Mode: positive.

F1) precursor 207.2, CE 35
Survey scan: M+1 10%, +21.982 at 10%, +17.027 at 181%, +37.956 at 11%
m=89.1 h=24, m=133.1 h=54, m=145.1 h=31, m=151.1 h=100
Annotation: Tentative composition C10H23O4+. This scan alone may not settle the call. Retention time: 1504 s.

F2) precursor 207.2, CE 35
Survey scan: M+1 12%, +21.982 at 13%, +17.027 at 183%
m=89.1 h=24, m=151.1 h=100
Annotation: Tentative composition C10H23O4+. This scan alone may not settle the call. Retention time: 1501 s.

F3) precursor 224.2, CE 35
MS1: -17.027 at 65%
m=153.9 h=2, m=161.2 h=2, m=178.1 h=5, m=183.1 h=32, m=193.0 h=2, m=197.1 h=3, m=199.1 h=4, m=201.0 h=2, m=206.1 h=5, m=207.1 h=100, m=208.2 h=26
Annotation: Likely siloxane background ion. This scan alone may not settle the call. Retention time: 1524 s.

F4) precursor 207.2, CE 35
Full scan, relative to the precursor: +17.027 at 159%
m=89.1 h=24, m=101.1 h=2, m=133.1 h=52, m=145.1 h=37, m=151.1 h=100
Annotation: Tentative composition C10H23O4+. The call may need more than this one scan. Retention time: 1499 s.

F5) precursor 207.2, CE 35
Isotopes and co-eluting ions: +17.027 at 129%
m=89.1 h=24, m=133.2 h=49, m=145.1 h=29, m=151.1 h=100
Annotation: Tentative composition C10H23O4+. This scan alone may not settle the call. Retention time: 1510 s.

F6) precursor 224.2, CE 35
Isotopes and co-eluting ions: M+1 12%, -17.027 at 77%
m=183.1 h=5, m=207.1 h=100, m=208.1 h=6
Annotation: Tentative composition C10H26NO4+. Another ion of the same compound would help confirm this. Retention time: 1510 s.

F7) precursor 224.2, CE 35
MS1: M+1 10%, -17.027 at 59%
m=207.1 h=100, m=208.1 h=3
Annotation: Tentative composition C10H26NO4+. Another ion of the same compound would help confirm this. Retention time: 1507 s.

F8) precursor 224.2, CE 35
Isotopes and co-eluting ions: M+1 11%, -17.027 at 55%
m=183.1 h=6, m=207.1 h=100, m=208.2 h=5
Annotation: Tentative composition C10H26NO4+. Another ion of the same compound would help confirm this. Retention time: 1500 s.

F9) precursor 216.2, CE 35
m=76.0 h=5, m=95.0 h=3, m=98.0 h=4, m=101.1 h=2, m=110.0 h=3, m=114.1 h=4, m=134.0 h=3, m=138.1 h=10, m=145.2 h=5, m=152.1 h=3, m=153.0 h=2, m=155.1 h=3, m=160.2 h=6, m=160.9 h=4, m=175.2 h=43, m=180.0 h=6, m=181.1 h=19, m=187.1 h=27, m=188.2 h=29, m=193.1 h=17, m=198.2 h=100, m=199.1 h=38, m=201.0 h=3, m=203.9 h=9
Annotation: Tentative composition C11H22NO3+. This scan alone may not settle the call. Retention time: 1485 s.

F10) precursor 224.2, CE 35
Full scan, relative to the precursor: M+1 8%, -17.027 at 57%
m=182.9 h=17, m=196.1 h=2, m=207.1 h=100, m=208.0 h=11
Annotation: Tentative composition C10H26NO4+. Another ion of the same compound would help confirm this. Retention time: 1512 s.

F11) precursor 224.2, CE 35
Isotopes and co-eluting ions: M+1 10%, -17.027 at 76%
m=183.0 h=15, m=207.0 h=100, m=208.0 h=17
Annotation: Likely siloxane background ion. This scan alone may not settle the call. Retention time: 1514 s.

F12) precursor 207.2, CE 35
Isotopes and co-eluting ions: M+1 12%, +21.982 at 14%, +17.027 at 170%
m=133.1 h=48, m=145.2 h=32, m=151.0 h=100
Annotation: Tentative composition C10H23O4+. This scan alone may not settle the call. Retention time: 1507 s.

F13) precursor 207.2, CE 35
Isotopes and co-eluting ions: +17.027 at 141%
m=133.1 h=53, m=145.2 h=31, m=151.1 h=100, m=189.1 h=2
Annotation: Tentative composition C10H23O4+. This scan alone may not settle the call. Retention time: 1509 s.

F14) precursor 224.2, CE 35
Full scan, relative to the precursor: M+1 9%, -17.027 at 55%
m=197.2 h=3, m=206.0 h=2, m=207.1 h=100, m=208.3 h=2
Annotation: Tentative composition C10H26NO4+. Another ion of the same compound would help confirm this. Retention time: 1504 s.

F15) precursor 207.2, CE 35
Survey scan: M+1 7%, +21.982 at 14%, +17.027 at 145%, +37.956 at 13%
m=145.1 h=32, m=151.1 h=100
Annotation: Tentative composition C10H23O4+. This scan alone may not settle the call. Retention time: 1505 s.

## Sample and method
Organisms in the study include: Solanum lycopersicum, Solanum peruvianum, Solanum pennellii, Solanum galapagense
Acquired on: LTQ-FT (Thermo Fisher Scientific)
This injection: cultivar: LA3858; organism: Solanum peruvianum; tissue: fruit
Data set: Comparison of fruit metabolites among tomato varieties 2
